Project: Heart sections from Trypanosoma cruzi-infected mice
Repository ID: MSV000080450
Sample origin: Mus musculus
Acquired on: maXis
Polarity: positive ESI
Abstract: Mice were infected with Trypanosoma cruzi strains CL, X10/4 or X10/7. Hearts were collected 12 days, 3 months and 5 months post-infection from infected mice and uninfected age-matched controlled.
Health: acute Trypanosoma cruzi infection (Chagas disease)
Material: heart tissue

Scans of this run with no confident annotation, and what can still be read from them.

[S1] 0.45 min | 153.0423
80.995 6%
81.010 4%
88.990 8%
93.010 5% <C4HN2O+>
105.045 6%
106.008 11%
107.001 5%
110.036 100% <C4H4N3O+>
111.024 6%
111.040 5%
119.036 9%
120.033 19%
122.091 6%
125.015 6%
130.015 2%
135.016 5%
135.027 6%
136.015 8%
136.977 8%
153.043 30%
-> C5H5N4O2+; most likely C5H4N4O2 as [M+H]+. No structure assigned. A better scan would help confirm this.
Possible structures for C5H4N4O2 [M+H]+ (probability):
- Oxypurinol, O=c1nc2[nH][nH]cc-2c(=O)[nH]1 (15%)
- something else (85%)

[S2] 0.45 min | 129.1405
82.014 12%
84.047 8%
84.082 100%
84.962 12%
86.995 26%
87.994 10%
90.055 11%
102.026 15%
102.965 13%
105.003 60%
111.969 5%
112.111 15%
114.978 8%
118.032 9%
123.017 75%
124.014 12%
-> Tentative composition C7H17N2+. Much of the strong signal is not assigned to this ion.

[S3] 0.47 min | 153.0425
82.042 25% <C3H4N3+>
84.013 10%
87.998 14%
88.987 8%
92.067 12%
93.010 18% <C4HN2O+>
94.042 4% <C4H4N3+>
99.044 5%
100.028 13%
106.005 11% <C4N3O+>
106.965 4%
107.004 9%
110.036 79% <C4H4N3O+>
111.081 12%
119.031 4%
124.017 12%
128.046 32%
130.966 12%
136.013 25%
153.042 100% <precursor>
-> C5H5N4O2+; most likely C5H4N4O2 as [M+H]+. No structure assigned. A better scan would help confirm this.

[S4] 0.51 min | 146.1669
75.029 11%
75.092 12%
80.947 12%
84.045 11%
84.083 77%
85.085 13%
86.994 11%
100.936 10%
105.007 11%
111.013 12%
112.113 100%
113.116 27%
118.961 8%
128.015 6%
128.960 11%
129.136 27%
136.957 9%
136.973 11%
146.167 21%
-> Composition C7H20N3+; not identified further. Much of the strong signal is not assigned to this ion.

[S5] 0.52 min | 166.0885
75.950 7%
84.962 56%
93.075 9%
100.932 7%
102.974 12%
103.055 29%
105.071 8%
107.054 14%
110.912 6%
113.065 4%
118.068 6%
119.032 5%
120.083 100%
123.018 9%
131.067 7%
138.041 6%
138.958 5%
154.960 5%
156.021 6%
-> Precursor loses CH2O2 to 120.083. Low-mass fragments fit 105.071 C8H9+.

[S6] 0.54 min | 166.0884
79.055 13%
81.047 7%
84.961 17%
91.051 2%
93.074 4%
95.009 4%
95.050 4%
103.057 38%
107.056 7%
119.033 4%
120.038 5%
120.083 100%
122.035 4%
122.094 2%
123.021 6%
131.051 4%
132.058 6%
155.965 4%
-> Precursor loses CH2O2 to 120.083. Low-mass fragments fit 79.055 C6H7+.

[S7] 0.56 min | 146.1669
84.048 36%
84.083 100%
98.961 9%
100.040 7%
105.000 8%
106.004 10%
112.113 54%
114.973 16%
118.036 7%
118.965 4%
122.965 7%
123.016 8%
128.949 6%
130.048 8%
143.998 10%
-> Tentative composition C7H20N3+. A better scan would help confirm this. Much of the strong signal is not assigned to this ion.

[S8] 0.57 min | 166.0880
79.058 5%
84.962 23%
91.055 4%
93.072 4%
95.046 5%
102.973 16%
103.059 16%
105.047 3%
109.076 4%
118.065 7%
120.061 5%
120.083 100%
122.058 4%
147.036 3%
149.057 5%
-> Tentative composition C9H12NO2+. A better scan would help confirm this.

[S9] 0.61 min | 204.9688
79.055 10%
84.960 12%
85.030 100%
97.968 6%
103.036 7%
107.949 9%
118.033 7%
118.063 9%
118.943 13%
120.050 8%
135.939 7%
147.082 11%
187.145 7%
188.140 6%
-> Not annotated.

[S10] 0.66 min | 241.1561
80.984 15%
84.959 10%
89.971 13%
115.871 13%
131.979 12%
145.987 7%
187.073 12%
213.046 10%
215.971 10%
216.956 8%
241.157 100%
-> Tentative composition C12H21N2O3+. A better scan would help confirm this.

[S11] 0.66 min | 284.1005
77.042 5%
80.008 10%
85.105 6%
109.052 5% <C4H5N4+>
109.105 9%
110.036 8% <C4H4N3O+>
119.020 6%
135.034 10%
136.065 5%
152.057 100% <C5H6N5O+>
153.042 16%
153.060 8%
154.065 5%
155.041 5%
167.028 7%
169.003 8%
178.063 4%
204.949 5%
214.940 7%
216.942 7%
227.057 3%
250.877 3%
266.918 9%
284.103 9% <precursor>
-> C10H14N5O5+; most likely C10H13N5O5 as [M+H]+. No structure assigned. A better scan would help confirm this.
Possible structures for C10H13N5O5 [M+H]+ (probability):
- Guanosine, Nc1nc2c(ncn2C2OC(CO)C(O)C2O)c(=O)[nH]1 (26%)
- Crotonoside, Nc1nc(O)nc2c1ncn2C1OC(CO)C(O)C1O (4%)
- 7-beta-Ribofuranosylguanine, Nc1nc2ncn(C3OC(CO)C(O)C3O)c2c(=O)[nH]1 (4%)
- Nc1nc2c(ncn2COC(CO)COC=O)c(=O)[nH]1 (3%)
- something else (63%)

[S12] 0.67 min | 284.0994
75.049 10%
83.086 9% <C6H11+>
85.094 6%
87.958 9%
90.907 10%
111.044 14% <C6H7O2+>
126.040 12%
128.053 18%
134.049 16%
135.031 31% <C5H3N4O+>
139.008 14%
147.084 11%
152.057 100% <C5H6N5O+>
153.044 35%
156.092 8%
165.039 13%
166.997 9%
216.960 13%
243.089 11%
244.953 11%
247.910 4%
256.923 9%
265.901 11%
274.862 6%
-> C10H14N5O5+; most likely C10H13N5O5 as [M+H]+. No structure assigned.
Possible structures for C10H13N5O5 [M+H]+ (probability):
- 7-beta-Ribofuranosylguanine, Nc1nc2ncn(C3OC(CO)C(O)C3O)c2c(=O)[nH]1 (8%)
- Guanosine, Nc1nc2c(ncn2C2OC(CO)C(O)C2O)c(=O)[nH]1 (4%)
- something else (88%)

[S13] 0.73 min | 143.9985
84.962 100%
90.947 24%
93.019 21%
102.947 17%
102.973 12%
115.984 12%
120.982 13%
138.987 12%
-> Likely inorganic or metal-containing ion. A better scan would help confirm this.

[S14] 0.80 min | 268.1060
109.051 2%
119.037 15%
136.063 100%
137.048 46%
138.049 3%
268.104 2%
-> Likely Adenosine, Nc1ncnc2c1ncn2C1OC(CO)C(O)C1O (C10H13N5O4, [M+H]+).
Possible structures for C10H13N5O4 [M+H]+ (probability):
- Adenosine, Nc1ncnc2c1ncn2C1OC(CO)C(O)C1O (83%)
- something else (17%)

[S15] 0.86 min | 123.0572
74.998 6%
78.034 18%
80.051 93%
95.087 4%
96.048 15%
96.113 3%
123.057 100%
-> Precursor loses HNCO to 80.051. Low-mass fragments fit 80.051 C5H6N+.

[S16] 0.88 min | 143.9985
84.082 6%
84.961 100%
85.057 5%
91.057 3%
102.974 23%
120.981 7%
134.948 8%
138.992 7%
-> Likely inorganic or metal-containing ion.
